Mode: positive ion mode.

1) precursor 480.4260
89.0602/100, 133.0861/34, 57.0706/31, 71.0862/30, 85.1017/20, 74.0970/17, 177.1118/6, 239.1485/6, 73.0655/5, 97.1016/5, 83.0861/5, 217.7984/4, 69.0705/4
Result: [M+NH4]+ of C26H54O6; a weak lead is 2-[2-[2-[2-(2-hexadecoxyethoxy)ethoxy]ethoxy]ethoxy]ethanol, CCCCCCCCCCCCCCCCOCCOCCOCCOCCOCCO or something close to it. Class: Organooxygen compounds. Estimated probability 0.60. RT = 11.4 min.
Candidates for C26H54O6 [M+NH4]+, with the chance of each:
- 2-[2-[2-[2-(2-hexadecoxyethoxy)ethoxy]ethoxy]ethoxy]ethanol, CCCCCCCCCCCCCCCCOCCOCCOCCOCCOCCO: 60%
- none of these: 40%
Fragment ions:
- m/z 97.1016 C7H13+
- m/z 85.1017 C6H13+
- m/z 83.0861 C6H11+
- m/z 73.0655 C4H9O+
- m/z 71.0862 C5H11+
- m/z 57.0706 C4H9+

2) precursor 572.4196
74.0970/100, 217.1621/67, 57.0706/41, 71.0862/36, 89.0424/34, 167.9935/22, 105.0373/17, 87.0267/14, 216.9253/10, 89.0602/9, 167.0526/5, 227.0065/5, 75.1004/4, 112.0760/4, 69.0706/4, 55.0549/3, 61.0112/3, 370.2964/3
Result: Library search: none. Formula: undetermined. Small ions: 89.0602 C4H9O2+, 74.0970 C4H12N+, 71.0862 C5H11+. RT = 10.8 min

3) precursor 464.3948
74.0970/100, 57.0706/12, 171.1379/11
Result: Tentative composition C25H54NO6+. This ion alone may not settle the call. Estimated probability 0.65. RT = 10.8 min.
Fragment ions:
- m/z 171.1379 C10H19O2+
- m/z 74.0970 C4H12N+
- m/z 57.0706 C4H9+

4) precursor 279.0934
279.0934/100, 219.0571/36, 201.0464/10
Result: Tentative composition C18H16OP+. RT = 11.5 min

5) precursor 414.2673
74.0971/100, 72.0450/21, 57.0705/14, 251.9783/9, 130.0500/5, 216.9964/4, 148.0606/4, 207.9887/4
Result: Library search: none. Tentative formulas, best first: C22H40NO4S+, score 0.78. The first would be C22H39NO4S as [M+H]+. Assuming C22H40NO4S+: assigned ions: 130.0500 C5H8NO3+, 74.0971 C4H12N+, 72.0450 C3H6NO+, 57.0705 C4H9+. RT = 10.7 min

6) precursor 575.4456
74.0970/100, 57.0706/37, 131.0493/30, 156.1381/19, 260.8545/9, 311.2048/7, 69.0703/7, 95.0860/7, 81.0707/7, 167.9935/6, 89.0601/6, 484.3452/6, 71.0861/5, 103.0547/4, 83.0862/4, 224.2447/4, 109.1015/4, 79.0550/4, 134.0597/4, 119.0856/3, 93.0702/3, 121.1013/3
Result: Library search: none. Formula: undetermined. Small ions: 95.0860 C7H11+, 89.0601 C4H9O2+, 74.0970 C4H12N+, 69.0703 C5H9+. RT = 10.7 min

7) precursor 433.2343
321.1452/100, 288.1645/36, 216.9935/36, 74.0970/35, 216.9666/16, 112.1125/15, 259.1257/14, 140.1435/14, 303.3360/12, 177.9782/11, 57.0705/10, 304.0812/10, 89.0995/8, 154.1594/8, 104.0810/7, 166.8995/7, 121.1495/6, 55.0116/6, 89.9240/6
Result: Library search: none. Formula: undetermined. Small ions: 154.1594 C10H20N+, 140.1435 C9H18N+, 112.1125 C7H14N+, 74.0970 C4H12N+. RT = 11.1 min

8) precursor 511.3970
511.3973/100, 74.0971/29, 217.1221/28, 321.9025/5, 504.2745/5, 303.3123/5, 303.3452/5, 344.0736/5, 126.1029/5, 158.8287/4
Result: Ion formula C28H56NaO6+; adduct and structure open. This ion alone may not settle the call. RT = 11.4 min

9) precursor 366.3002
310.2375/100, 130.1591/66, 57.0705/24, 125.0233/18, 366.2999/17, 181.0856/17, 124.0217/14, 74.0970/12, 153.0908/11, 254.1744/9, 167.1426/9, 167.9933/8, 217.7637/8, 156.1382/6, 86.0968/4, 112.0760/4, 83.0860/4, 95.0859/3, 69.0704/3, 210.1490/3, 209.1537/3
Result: Ion C22H40NO3+, likely [M+H]+ of C22H39NO3; structure open. Estimated probability 0.86. RT = 10.7 min.
Fragment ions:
- m/z 366.2999 C22H40NO3+ (precursor)
- m/z 181.0856 C10H13O3+
- m/z 167.1426 C11H19O+
- m/z 156.1382 C9H18NO+
- m/z 153.0908 C9H13O2+
- m/z 130.1591 C8H20N+
- m/z 125.0233 C6H5O3+
- m/z 86.0968 C5H12N+
- m/z 74.0970 C4H12N+
- m/z 57.0705 C4H9+

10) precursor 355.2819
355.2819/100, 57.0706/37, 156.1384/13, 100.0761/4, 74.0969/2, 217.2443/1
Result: [M+Na]+ of C19H40O4; a weak lead is 2-[2-(2-tridecoxyethoxy)ethoxy]ethanol, CCCCCCCCCCCCCOCCOCCOCCO or something close to it. Class: Organooxygen compounds. This ion alone may not settle the call. Estimated probability 0.59. RT = 10.7 min.
Fragment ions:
- m/z 355.2819 C19H40NaO4+ (precursor)
- m/z 57.0706 C4H9+

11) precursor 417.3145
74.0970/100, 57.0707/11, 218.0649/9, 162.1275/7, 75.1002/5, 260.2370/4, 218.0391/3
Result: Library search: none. Tentative formulas, best first: C22H45N2O3S+, score 0.18. Small ions: 74.0970 C4H12N+. RT = 10.9 min

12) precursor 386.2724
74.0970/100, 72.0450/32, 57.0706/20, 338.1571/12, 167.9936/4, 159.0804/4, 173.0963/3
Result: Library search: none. Tentative formulas, best first: C21H40NO3S+, score 0.88. The first would be C21H39NO3S as [M+H]+. Assuming C21H40NO3S+: main product ions: 74.0970 C4H12N+, 72.0450 C3H6NO+, 57.0706 C4H9+. RT = 10.8 min

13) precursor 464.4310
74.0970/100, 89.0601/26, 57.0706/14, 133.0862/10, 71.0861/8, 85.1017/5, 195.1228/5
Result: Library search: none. Formula: undetermined. Small ions: 133.0862 C6H13O3+, 89.0601 C4H9O2+, 74.0970 C4H12N+, 71.0861 C5H11+. RT = 11.9 min

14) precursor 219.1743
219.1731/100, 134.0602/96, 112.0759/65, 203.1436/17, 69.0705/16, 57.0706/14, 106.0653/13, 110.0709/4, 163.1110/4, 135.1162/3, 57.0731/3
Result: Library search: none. Formula: undetermined. Small ions: 69.0705 C5H9+. RT = 11.0 min

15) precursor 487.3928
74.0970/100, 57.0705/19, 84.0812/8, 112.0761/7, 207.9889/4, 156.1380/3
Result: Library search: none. Tentative formulas, best first: C27H55N2O3S+, score 0.25. Small ions: 112.0761 C6H10NO+, 84.0812 C5H10N+, 74.0970 C4H12N+. RT = 10.9 min

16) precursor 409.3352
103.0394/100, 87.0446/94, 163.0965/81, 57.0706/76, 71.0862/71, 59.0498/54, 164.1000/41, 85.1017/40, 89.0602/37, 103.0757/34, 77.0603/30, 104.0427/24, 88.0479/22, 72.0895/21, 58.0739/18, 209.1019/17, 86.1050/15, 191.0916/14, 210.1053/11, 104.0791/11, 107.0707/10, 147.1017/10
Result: Ion C21H46NO6+, likely [M+NH4]+ of C21H42O6; structure open. What was isolated is the M+1 isotope of that ion. Estimated probability 0.90. RT = 10.5 min

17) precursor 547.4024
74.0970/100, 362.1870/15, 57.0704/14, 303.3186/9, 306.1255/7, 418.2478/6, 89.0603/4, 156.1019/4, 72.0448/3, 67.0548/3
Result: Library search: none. Tentative formulas, best first: C32H56N2O3P+, score 0.15. Small ions: 74.0970 C4H12N+, 57.0704 C4H9+. RT = 11.0 min

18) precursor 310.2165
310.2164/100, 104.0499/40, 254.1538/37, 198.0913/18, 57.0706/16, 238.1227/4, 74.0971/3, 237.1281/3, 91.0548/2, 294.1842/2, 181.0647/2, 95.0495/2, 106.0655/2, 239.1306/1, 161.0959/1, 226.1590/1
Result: [M+H]+ of C21H27NO; best candidate, uncertain: 2,4-ditert-butyl-6-(phenyliminomethyl)phenol, CC(C)(C)c1cc(C=Nc2ccccc2)c(O)c(C(C)(C)C)c1. Estimated probability 0.64. RT = 10.9 min.
Candidates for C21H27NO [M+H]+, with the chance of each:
- 2,4-ditert-butyl-6-(phenyliminomethyl)phenol, CC(C)(C)c1cc(C=Nc2ccccc2)c(O)c(C(C)(C)C)c1: 64%
- 2,6-ditert-butyl-4-(phenyliminomethyl)phenol, CC(C)(C)c1cc(C=Nc2ccccc2)cc(C(C)(C)C)c1O: 17%
- none of these: 19%
Fragment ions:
- m/z 310.2164 C21H28NO+ (precursor)
- m/z 254.1538 C17H20NO+ (loss of C4H8)
- m/z 238.1227 C16H16NO+ (loss of C5H12)
- m/z 237.1281 C17H17O+ (loss of C4H11N)
- m/z 198.0913 C13H12NO+
- m/z 181.0647 C13H9O+
- m/z 106.0655 C7H8N+
- m/z 104.0499 C7H6N+
- m/z 95.0495 C6H7O+
- m/z 91.0548 C7H7+
- m/z 74.0971 C4H12N+
- m/z 57.0706 C4H9+

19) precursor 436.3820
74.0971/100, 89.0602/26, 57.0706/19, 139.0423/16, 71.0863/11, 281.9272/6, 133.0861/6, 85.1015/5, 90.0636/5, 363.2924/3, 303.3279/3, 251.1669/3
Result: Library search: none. Formula: undetermined. Small ions: 133.0861 C6H13O3+, 89.0602 C4H9O2+, 85.1015 C6H13+, 74.0971 C4H12N+. RT = 11.0 min

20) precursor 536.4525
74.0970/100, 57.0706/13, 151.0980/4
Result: Tentative composition C29H62NO7+. This ion alone may not settle the call. Estimated probability 0.82. RT = 11.0 min.
Fragment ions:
- m/z 74.0970 C4H12N+
- m/z 57.0706 C4H9+

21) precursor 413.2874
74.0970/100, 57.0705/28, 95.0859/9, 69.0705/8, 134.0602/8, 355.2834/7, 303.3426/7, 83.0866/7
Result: Ion formula C21H42NaO6+; adduct and structure open. This ion alone may not settle the call. RT = 10.7 min

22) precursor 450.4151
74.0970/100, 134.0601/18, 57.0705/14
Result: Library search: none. Formula: undetermined. Small ions: 134.0601 C8H8NO+, 74.0970 C4H12N+. RT = 10.9 min

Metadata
Mass spectrometer: Q Exactive HF
Preparation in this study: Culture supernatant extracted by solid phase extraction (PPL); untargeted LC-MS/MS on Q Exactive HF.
Extract: solid phase extraction (PPL)
Material: culture supernatant
Title: Iron Oxidizing Bacteria Exo-Metabolomics
MassIVE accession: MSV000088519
